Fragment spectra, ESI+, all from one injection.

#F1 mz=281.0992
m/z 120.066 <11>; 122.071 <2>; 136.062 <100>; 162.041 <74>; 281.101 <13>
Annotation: [M+H]+ of C10H12N6O4; best candidate, uncertain: 3-hydroxy-2-(7H-purin-6-ylcarbamoylamino)butanoic acid, CC(O)C(NC(=O)Nc1ncnc2nc[nH]c12)C(=O)O. Retention time: 2.4 min.
Fragment ions: 281.101 = precursor; 162.041 = C6H4N5O+; 136.062 = C5H6N5+; 120.066 = C4H10NO3+
Chance of each structure for C10H12N6O4 [M+H]+: 3-hydroxy-2-(7H-purin-6-ylcarbamoylamino)butanoic acid, CC(O)C(NC(=O)Nc1ncnc2nc[nH]c12)C(=O)O: 66%; not listed: 34%

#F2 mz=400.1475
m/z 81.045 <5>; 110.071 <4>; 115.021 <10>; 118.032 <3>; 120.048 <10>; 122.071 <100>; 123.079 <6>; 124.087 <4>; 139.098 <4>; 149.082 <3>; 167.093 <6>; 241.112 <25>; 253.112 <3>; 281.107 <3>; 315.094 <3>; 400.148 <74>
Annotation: By mass alone: 167.093 C7H11N4O+, 122.071 C6H8N3+, 81.045 C4H5N2+. No confident formula. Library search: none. Retention time: 2.6 min.

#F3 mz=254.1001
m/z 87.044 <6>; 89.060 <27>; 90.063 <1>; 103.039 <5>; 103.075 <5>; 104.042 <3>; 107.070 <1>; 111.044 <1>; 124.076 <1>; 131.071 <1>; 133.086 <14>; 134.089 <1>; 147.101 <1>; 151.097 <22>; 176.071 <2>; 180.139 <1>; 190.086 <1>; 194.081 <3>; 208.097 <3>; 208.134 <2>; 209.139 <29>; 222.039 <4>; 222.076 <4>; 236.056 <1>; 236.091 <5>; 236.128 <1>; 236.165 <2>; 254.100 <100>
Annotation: Tentative composition C10H17NNaO5+. This ion alone may not settle the call. Retention time: 2.5 min.
Fragment ions: 254.100 = precursor; 194.081 = C10H12NO3+ (H5NaO2 lost); 176.071 = C10H10NO2+ (H7NaO3 lost); 151.097 = C6H15O4+; 133.086 = C6H13O3+; 107.070 = C4H11O3+; 103.075 = C5H11O2+; 103.039 = C4H7O3+; 89.060 = C4H9O2+; 87.044 = C4H7O2+

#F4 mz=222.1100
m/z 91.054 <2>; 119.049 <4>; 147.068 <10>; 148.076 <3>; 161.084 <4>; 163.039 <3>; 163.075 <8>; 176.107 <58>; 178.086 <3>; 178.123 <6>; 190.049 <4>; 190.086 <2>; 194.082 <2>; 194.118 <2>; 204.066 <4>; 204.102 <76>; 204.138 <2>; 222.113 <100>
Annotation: Ion C12H16NO3+, likely [M+H]+ of C12H15NO3; structure open. Retention time: 2.5 min.
Fragment ions: 222.113 = precursor; 204.102 = C12H14NO2+ (H2O lost); 178.123 = C11H16NO+ (CO2 lost); 176.107 = C11H14NO+ (CH2O2 lost); 163.075 = C10H11O2+ (C2H5NO lost); 163.039 = C9H7O3+ (C3H9N lost); 148.076 = C9H10NO+ (C3H6O2 lost); 147.068 = C9H9NO+•; 119.049 = C8H7O+

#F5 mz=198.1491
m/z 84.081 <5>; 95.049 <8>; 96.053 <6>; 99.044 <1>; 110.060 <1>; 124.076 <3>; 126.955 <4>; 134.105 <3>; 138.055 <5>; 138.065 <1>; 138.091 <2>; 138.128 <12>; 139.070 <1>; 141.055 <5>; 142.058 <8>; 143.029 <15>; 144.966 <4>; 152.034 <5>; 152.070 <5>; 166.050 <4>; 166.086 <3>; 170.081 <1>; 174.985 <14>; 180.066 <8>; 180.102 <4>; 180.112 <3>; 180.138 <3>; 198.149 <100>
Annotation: Ion formula C11H20NO2+; adduct and structure open. Retention time: 2.4 min.

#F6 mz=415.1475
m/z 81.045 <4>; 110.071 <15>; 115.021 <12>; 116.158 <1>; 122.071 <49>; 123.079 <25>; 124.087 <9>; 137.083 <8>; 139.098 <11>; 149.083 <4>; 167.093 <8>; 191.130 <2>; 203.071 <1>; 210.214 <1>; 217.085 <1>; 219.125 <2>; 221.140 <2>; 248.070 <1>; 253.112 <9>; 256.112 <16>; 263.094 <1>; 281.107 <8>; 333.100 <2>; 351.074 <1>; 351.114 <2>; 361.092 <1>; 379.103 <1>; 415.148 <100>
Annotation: By mass alone: 167.093 C7H11N4O+, 149.083 C7H9N4+, 139.098 C6H11N4+, 137.083 C6H9N4+, 124.087 C6H10N3+, 122.071 C6H8N3+, 110.071 C5H8N3+, 81.045 C4H5N2+. Possible markers: 110.071 (histidine immonium). Formula candidates: C17H27N4O4S2+ (score 0.12, explains 95%). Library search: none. Retention time: 2.4 min.

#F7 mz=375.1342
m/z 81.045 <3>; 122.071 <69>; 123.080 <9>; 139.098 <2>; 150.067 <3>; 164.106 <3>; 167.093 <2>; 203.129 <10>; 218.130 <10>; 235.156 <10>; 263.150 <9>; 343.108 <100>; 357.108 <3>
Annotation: Losses from the precursor: CH4O to 343.108. By mass alone: 122.071 C6H8N3+. No confident formula. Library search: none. Retention time: 2.3 min.

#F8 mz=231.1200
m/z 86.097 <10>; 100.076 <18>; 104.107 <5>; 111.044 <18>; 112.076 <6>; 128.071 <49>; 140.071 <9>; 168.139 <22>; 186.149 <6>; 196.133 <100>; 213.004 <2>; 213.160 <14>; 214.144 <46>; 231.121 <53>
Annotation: Ion formula C9H20NaO5+; adduct and structure open. This ion alone may not settle the call. Some main peaks are unassigned, so the spectrum may be mixed. Retention time: 2.6 min.

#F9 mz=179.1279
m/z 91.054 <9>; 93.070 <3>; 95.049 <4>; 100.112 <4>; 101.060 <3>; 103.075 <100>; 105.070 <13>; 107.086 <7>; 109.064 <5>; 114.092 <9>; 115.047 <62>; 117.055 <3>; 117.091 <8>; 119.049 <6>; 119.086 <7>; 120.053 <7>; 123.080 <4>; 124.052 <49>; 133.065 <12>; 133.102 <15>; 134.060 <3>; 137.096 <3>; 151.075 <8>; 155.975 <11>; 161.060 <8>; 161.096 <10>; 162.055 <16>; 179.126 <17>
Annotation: Ion C8H19O4+, likely [M+H]+ of C8H18O4; structure open. Some main peaks are unassigned, so the spectrum may be mixed. Retention time: 2.6 min.

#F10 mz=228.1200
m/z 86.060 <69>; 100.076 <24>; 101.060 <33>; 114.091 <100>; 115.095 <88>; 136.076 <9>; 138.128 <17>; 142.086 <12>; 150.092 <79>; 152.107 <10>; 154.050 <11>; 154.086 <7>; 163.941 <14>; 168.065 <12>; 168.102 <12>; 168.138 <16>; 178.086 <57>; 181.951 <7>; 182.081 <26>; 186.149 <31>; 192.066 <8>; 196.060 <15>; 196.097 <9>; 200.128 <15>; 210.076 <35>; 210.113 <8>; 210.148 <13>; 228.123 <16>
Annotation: By mass alone: 154.086 C8H12NO2+, 154.050 C7H8NO3+, 114.091 C6H12NO+, 101.060 C5H9O2+, 100.076 C5H10NO+, 86.060 C4H8NO+. No confident formula. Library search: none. Retention time: 2.6 min.

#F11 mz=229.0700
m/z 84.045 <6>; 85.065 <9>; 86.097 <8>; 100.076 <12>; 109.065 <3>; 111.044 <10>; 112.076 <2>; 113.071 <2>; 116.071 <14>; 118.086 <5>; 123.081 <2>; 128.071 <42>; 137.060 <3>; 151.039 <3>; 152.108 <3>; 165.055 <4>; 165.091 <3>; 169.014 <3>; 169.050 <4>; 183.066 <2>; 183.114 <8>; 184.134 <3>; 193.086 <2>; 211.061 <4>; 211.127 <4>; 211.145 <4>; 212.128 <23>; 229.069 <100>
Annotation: By mass alone: 169.050 C8H9O4+, 137.060 C8H9O2+, 123.081 C8H11O+, 113.071 C5H9N2O+, 111.044 C6H7O2+, 109.065 C7H9O+, 85.065 C5H9O+, 84.045 C4H6NO+. No confident formula. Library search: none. Retention time: 2.5 min.

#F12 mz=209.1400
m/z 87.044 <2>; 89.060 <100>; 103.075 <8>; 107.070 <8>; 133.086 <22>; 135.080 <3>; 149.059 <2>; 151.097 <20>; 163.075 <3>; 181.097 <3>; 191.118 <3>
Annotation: By mass alone: 151.097 C6H15O4+, 133.086 C6H13O3+, 107.070 C4H11O3+, 103.075 C5H11O2+, 89.060 C4H9O2+. Possible markers: 133.086 (polyethylene glycol unit), 89.060 (polyethylene glycol unit). No confident formula. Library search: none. Retention time: 2.5 min.

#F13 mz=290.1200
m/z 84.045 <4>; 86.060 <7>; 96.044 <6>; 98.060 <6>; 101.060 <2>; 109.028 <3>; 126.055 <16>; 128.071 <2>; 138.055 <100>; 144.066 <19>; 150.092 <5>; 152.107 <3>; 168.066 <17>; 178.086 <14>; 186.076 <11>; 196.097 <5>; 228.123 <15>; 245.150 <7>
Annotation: By mass alone: 138.055 C7H8NO2+, 126.055 C6H8NO2+, 98.060 C5H8NO+, 96.044 C5H6NO+, 86.060 C4H8NO+. No confident formula. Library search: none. Retention time: 2.6 min.

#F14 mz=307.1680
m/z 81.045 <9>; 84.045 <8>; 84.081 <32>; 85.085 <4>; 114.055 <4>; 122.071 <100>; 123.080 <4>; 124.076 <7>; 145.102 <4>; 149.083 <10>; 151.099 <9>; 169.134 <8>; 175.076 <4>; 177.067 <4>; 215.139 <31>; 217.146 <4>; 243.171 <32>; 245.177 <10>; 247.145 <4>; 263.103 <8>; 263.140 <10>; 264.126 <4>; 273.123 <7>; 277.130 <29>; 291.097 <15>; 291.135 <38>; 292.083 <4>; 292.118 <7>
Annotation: By mass alone: 169.134 C9H17N2O+, 122.071 C6H8N3+, 84.081 C5H10N+, 84.045 C4H6NO+, 81.045 C4H5N2+. Possible markers: 84.081 (lysine or pipecolate immonium). No confident formula. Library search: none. Retention time: 2.6 min.

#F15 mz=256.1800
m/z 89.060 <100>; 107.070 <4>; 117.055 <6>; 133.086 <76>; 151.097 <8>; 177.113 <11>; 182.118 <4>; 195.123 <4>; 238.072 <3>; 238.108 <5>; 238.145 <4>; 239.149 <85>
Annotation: No confident formula. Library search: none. Retention time: 2.5 min.

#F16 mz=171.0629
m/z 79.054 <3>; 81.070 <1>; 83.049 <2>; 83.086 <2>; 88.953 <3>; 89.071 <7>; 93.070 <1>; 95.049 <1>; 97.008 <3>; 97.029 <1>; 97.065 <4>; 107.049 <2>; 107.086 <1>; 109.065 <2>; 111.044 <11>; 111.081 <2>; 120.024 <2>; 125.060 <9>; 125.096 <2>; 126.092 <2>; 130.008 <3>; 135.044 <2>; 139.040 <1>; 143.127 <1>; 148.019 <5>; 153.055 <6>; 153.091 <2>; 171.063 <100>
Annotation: Ion C6H12NaO4+, likely [M+Na]+ of C6H12O4; structure open. Retention time: 2.4 min.

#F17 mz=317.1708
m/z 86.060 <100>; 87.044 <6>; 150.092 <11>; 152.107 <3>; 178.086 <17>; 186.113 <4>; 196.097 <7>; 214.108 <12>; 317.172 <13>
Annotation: [M+H]+ of C14H24N2O6; best candidate, uncertain: 4-{5-[(3-carboxypropyl)carbamoyl]pentanamido}butanoic acid, O=C(O)CCCNC(=O)CCCCC(=O)NCCCC(=O)O. Likely class: Carboxylic acids and derivatives. Retention time: 2.6 min.
Fragment ions: 317.172 = precursor; 214.108 = C10H16NO4+; 196.097 = C10H14NO3+; 150.092 = C9H12NO+; 87.044 = C4H7O2+; 86.060 = C4H8NO+
Chance of each structure for C14H24N2O6 [M+H]+: 4-{5-[(3-carboxypropyl)carbamoyl]pentanamido}butanoic acid, O=C(O)CCCNC(=O)CCCCC(=O)NCCCC(=O)O: 57%; not listed: 43%

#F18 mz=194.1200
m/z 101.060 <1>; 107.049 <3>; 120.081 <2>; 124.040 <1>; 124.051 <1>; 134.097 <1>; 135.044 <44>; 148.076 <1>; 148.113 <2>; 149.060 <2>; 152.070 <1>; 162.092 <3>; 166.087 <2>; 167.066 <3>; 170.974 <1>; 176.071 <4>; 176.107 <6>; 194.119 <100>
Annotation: Ion C11H16NO2+, likely [M+H]+ of C11H15NO2; structure open. Retention time: 2.4 min.
Fragment ions: 194.119 = precursor; 176.107 = C11H14NO+ (H2O lost); 162.092 = C10H12NO+ (CH4O lost); 135.044 = C8H7O2+ (C3H9N lost); 107.049 = C7H7O+ (C4H9NO lost)

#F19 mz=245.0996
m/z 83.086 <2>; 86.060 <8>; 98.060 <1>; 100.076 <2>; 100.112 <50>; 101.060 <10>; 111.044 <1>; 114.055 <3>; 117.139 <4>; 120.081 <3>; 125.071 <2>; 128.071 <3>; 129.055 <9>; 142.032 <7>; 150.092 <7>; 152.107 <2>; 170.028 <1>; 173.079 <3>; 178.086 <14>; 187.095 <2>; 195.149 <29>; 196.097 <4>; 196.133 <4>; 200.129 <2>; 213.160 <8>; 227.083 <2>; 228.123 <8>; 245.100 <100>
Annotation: Tentative composition C9H18NaO6+. This ion alone may not settle the call. Retention time: 2.5 min.

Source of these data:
Source: Pseudo-nitzschia subpacifica
Acquired on: Q-Exactive
Extract: filtered (DOM)
Material: culture dissolved organic matter
Data set: Pseudonitzschia Metabolomes
